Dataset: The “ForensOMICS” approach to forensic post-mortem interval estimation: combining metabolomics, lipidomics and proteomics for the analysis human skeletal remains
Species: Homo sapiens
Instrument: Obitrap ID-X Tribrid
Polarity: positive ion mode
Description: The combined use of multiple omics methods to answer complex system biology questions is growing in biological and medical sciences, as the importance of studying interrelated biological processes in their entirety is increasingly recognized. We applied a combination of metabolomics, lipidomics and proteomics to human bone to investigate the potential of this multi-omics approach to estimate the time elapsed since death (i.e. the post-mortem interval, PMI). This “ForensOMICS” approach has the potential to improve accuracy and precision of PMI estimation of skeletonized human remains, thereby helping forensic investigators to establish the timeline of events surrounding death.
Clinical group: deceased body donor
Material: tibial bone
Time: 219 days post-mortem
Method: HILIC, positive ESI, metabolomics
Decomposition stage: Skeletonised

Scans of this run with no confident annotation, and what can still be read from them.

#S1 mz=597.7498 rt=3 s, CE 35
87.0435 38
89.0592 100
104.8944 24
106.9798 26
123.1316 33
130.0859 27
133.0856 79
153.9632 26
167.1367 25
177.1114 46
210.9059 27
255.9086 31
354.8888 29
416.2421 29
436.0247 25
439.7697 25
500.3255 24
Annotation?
Unknown. The spectrum may be mixed.

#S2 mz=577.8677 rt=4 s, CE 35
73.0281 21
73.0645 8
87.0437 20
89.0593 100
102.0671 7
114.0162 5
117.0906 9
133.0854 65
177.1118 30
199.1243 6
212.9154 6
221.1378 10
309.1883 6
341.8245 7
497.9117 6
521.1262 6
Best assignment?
No annotation. The spectrum may be mixed.

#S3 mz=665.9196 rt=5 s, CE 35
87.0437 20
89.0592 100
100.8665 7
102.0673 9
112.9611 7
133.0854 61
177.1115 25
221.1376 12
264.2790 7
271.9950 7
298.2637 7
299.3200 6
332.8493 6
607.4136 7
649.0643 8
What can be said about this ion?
Not annotated. The spectrum may be mixed.

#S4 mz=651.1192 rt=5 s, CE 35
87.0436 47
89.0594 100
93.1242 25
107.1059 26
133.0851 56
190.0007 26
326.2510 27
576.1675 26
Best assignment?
Unknown. The spectrum may be mixed.

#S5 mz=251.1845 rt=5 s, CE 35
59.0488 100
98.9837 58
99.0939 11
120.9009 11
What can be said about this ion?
Tentative composition C12H27O5+. Confidence 0.64.
Peak formulas, by exact mass: 59.0488: C3H7O+
Chance of each structure for C12H26O5 [M+H]+: 0.40 Tetrapropylene glycol, CC(O)COC(C)COC(C)COC(C)CO | 0.60 other

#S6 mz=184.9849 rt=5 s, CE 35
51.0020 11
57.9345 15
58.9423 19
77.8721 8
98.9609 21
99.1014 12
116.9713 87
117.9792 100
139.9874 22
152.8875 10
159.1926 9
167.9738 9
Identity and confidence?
Reads as inorganic or metal-containing ion. Confidence 0.80.

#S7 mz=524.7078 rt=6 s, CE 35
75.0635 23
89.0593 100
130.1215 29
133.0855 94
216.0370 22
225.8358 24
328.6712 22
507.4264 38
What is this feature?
Unknown. The spectrum may be mixed.

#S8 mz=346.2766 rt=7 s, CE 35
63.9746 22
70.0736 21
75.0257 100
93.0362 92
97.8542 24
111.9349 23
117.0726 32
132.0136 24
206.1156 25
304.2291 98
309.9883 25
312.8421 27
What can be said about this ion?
Losses from the precursor: C3H6 to 304.2291. Candidate ion formulas, none certain: C19H40NO2S+ (score 0.13, explains 47%).

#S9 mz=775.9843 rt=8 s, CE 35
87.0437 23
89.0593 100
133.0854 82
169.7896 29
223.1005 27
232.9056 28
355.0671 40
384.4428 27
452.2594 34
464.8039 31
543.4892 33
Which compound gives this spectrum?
Unassigned. The spectrum may be mixed.

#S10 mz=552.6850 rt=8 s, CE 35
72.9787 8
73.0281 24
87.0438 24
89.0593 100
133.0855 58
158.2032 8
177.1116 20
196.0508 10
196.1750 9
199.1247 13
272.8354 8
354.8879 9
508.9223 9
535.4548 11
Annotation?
Unassigned. The spectrum may be mixed.

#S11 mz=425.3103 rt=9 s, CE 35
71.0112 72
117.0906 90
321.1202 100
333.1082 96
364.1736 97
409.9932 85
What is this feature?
Tentative composition C21H45O8+. This scan alone may not settle the call. Some main peaks are unassigned, so the spectrum may be mixed.

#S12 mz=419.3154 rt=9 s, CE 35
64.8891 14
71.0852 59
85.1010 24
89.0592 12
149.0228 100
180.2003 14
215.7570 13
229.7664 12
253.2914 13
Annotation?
Likely Diisononyl phthalate, CC(C)CCCCCCOC(=O)c1ccccc1C(=O)OCCCCCCC(C)C or a close isomer (C26H42O4, [M+H]+). Likely class: Benzene and substituted derivatives. Confidence 0.80.
Peak formulas, by exact mass: 149.0228: C8H5O3+ | 85.1010: C6H13+ | 71.0852: C5H11+
Chance of each structure for C26H42O4 [M+H]+: 0.33 Diisononyl phthalate, CC(C)CCCCCCOC(=O)c1ccccc1C(=O)OCCCCCCC(C)C | 0.09 Bis(3,5,5-trimethylhexyl) phthalate, CC(CCOC(=O)c1ccccc1C(=O)OCCC(C)CC(C)(C)C)CC(C)(C)C | 0.05 bis(2,4-dimethylheptyl) benzene-1,2-dicarboxylate, CCCC(C)CC(C)COC(=O)c1ccccc1C(=O)OCC(C)CC(C)CCC | 0.04 Dinonyl phthalate, CCCCCCCCCOC(=O)c1ccccc1C(=O)OCCCCCCCCC | 0.49 other

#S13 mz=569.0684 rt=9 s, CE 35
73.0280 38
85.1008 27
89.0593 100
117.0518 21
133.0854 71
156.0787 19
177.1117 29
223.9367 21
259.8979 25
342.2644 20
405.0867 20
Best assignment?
No confident match or formula. The spectrum may be mixed.

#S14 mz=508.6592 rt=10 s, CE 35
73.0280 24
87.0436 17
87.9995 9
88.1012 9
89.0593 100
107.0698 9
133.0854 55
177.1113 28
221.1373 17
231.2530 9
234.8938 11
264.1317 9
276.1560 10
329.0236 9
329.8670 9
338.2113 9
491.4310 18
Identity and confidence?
Unknown. The spectrum may be mixed.

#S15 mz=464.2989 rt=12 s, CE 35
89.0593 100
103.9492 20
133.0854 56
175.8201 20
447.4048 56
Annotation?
Tentative composition C26H42NO6+. Confidence 0.79.
